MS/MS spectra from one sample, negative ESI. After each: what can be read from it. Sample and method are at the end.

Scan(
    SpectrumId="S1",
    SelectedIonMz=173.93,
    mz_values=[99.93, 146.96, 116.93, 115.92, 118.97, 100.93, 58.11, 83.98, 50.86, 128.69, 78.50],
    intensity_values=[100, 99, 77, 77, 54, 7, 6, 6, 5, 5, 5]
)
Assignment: Reads as inorganic or metal-containing ion. This scan alone may not settle the call. Confidence 0.78. Eluted at 716 s. Collision energy 57.

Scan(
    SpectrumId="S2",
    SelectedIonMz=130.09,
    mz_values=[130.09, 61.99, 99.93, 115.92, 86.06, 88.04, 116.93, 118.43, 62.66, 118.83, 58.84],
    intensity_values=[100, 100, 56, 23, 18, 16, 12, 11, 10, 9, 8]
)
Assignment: Ion formula C6H12NO2-; adduct and structure open. This scan alone may not settle the call. The spectrum may be mixed. Eluted at 717 s. Collision energy 57.

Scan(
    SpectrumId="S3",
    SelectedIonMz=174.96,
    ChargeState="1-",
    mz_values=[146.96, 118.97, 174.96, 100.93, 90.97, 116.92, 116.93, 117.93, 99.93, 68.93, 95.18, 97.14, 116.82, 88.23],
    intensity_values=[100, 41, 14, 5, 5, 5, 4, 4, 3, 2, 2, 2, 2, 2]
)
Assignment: Likely calcium adduct ion: CaC3H3O6-. This scan alone may not settle the call. Confidence 0.87. Eluted at 718 s. Collision energy 57.

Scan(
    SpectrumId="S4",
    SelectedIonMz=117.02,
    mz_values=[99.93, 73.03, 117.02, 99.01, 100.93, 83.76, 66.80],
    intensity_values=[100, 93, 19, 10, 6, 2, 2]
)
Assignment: Ion formula C4H5O4-; adduct and structure open. This scan alone may not settle the call. Confidence 0.92. Eluted at 719 s. Collision energy 57.

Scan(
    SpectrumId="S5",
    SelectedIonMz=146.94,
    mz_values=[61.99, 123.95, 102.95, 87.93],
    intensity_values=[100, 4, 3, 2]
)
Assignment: Reads as inorganic or metal-containing ion. This scan alone may not settle the call. Confidence 0.77. The spectrum may be mixed. Eluted at 719 s. Collision energy 57.

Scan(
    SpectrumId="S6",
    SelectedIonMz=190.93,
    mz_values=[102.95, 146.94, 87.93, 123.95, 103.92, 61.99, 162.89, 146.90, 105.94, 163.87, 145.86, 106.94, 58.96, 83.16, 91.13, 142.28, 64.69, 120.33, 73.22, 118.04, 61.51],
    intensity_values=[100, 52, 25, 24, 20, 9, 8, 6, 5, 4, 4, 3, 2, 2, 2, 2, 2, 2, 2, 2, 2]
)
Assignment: Reads as inorganic or metal-containing ion. This scan alone may not settle the call. Confidence 0.78. Eluted at 719 s. Collision energy 57.

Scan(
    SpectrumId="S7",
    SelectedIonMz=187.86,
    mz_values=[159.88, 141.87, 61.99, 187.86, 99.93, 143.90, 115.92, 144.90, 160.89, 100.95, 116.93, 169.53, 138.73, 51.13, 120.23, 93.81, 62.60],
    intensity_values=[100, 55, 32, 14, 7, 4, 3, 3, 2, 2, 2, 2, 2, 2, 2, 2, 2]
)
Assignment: Reads as inorganic or metal-containing ion. This scan alone may not settle the call. Confidence 0.78. Eluted at 720 s. Collision energy 57.

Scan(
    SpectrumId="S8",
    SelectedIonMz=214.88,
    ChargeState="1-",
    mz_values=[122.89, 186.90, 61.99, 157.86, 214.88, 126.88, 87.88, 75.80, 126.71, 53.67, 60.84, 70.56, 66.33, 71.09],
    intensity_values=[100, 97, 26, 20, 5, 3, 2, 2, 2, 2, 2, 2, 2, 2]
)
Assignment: Reads as inorganic or metal-containing ion. This scan alone may not settle the call. Confidence 0.77. Eluted at 720 s. Collision energy 57.

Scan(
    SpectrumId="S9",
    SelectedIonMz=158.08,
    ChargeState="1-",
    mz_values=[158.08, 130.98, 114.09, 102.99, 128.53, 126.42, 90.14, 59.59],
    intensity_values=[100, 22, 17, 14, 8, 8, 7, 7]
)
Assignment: Ion formula C7H12NO3-; adduct and structure open. This scan alone may not settle the call. Eluted at 720 s. Collision energy 57.

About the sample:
Species named by the depositors: Eggerthella lenta
MS platform: Thermo Q Exactive HF hybrid Orbitrap
Sample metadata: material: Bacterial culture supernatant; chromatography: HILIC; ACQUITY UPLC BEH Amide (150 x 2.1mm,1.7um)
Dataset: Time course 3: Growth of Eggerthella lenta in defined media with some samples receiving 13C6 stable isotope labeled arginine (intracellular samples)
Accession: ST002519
